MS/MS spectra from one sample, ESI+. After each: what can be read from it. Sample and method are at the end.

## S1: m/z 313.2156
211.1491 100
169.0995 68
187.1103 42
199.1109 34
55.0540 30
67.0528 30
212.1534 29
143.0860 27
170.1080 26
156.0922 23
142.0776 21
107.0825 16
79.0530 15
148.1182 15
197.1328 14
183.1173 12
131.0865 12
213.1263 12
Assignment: Likely formula C21H28O2 ([M+H]+, ion C21H29O2+). (p = 0.74). Retention 7.3 min.
Peak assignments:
  55.0540 C4H7+
  142.0776 C11H10+•
  143.0860 C11H11+
  156.0922 C12H12+•
  170.1080 C13H14+•
  183.1173 C14H15+
  197.1328 C15H17+
  199.1109 C14H15O+
  211.1491 C16H19+
  213.1263 C15H17O+

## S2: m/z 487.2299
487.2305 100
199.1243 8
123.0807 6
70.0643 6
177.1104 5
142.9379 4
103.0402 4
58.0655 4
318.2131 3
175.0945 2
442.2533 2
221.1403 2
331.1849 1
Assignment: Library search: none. No formula scored well. By mass alone: 123.0807 C8H11O+, 70.0643 C4H8N+, 58.0655 C3H8N+. Retention 7.3 min.

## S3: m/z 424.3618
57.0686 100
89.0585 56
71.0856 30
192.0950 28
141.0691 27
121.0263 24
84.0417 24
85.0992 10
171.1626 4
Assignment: Ion formula probably C22H50NO6+. This spectrum alone may not be enough to confirm it. Retention 7.3 min.

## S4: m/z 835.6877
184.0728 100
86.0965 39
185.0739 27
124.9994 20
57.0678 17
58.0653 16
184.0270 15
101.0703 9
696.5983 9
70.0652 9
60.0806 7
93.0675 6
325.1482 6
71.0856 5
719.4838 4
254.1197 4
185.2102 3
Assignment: Composition C46H96N2O8P+; not identified further. Class: Glycerophospholipids. (p = 0.99). Retention 7.1 min.
Peak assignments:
  58.0653 C3H8N+
  60.0806 C3H10N+
  70.0652 C4H8N+
  71.0856 C5H11+
  86.0965 C5H12N+
  101.0703 C4H9N2O+
  124.9994 C2H6O4P+
  184.0728 C5H15NO4P+

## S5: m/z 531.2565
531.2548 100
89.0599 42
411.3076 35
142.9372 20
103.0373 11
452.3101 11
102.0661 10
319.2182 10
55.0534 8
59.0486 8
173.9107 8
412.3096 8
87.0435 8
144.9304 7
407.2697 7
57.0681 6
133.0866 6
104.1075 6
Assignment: Ion formula probably C27H40NaO9+. Retention 7.3 min.

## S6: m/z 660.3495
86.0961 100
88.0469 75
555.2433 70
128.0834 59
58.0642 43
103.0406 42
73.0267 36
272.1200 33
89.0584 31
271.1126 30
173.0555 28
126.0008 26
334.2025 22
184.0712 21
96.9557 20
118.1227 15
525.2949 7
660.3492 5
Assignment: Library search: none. No formula scored well. By mass alone: 118.1227 C6H16NO+, 86.0961 C5H12N+, 58.0642 C3H8N+. Retention 7.1 min.

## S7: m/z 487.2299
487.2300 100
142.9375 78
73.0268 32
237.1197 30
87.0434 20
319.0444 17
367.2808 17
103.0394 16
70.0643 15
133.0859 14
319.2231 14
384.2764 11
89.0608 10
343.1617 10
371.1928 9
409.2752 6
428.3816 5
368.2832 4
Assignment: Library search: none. No formula scored well. By mass alone: 103.0394 C4H7O3+, 87.0434 C4H7O2+, 70.0643 C4H8N+. Retention 7.2 min.

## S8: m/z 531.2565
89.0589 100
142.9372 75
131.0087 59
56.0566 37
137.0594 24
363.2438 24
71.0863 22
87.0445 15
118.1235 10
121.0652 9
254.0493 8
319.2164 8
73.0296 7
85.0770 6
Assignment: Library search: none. No formula scored well. By mass alone: 121.0652 C8H9O+, 118.1235 C6H16NO+, 89.0589 C4H9O2+, 87.0445 C4H7O2+, 71.0863 C5H11+. Retention 7.3 min.

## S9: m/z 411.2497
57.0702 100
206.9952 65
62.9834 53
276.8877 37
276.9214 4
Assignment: Ion formula probably C24H36NaO4+. (p = 0.53). Retention 7.1 min.
Peak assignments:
  57.0702 C4H9+
  62.9834 C2NaO+

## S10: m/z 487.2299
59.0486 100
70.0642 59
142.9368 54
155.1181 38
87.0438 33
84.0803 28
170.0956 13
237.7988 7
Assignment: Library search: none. No formula scored well. By mass alone: 170.0956 C12H12N+, 155.1181 C8H15N2O+, 87.0438 C4H7O2+, 84.0803 C5H10N+, 70.0642 C4H8N+, 59.0486 C3H7O+. Retention 7.2 min.

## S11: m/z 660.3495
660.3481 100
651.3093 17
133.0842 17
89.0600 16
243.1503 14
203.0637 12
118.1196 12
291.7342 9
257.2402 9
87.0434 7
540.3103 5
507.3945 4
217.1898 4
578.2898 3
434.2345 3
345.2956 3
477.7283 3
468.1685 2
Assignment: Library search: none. No formula scored well. By mass alone: 89.0600 C4H9O2+, 87.0434 C4H7O2+. Retention 7.1 min.

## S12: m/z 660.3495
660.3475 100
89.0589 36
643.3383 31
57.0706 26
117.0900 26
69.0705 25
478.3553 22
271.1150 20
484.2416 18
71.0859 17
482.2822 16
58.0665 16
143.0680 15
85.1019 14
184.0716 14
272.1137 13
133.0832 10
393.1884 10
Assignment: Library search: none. No formula scored well. By mass alone: 89.0589 C4H9O2+, 85.1019 C6H13+, 71.0859 C5H11+, 69.0705 C5H9+, 57.0706 C4H9+. Retention 7.1 min.

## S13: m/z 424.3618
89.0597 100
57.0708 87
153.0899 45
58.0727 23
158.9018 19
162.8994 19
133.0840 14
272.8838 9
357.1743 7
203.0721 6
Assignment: [M+NH4]+ of C22H46O6; a weak lead is Laureth-5, CCCCCCCCCCCCOCCOCCOCCOCCOCCO or something close to it. (p = 0.65). Retention 7.3 min.
Peak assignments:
  57.0708 C4H9+
  153.0899 C9H13O2+
Candidates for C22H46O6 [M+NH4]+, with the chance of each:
  Laureth-5, CCCCCCCCCCCCOCCOCCOCCOCCOCCO (0.65)
  something else (0.35)

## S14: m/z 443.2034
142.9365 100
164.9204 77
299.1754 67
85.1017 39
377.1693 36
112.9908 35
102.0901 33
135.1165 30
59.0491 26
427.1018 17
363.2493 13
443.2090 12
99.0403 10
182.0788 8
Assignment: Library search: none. No formula scored well. By mass alone: 135.1165 C10H15+, 85.1017 C6H13+, 59.0491 C3H7O+. Retention 7.1 min.

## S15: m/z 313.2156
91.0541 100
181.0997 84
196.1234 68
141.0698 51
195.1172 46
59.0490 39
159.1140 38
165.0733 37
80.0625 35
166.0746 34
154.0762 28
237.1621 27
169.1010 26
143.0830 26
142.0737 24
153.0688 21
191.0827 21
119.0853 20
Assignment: Likely formula C21H28O2 ([M+H]+, ion C21H29O2+). (p = 0.74). Retention 7.3 min.
Peak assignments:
  59.0490 C3H7O+
  91.0541 C7H7+
  119.0853 C9H11+
  141.0698 C11H9+
  153.0688 C12H9+
  169.1010 C13H13+
  195.1172 C15H15+
  196.1234 C15H16+•
  237.1621 C18H21+

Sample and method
Source: Tolypocladium inflatum
Mass spectrometer: 6545 Q-TOF LC/MS
Preparation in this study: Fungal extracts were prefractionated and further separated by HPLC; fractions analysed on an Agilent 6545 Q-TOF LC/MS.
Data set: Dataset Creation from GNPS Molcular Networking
Keywords: fungi, peptaibols, peptaibiotics, tolypocladamide
Repository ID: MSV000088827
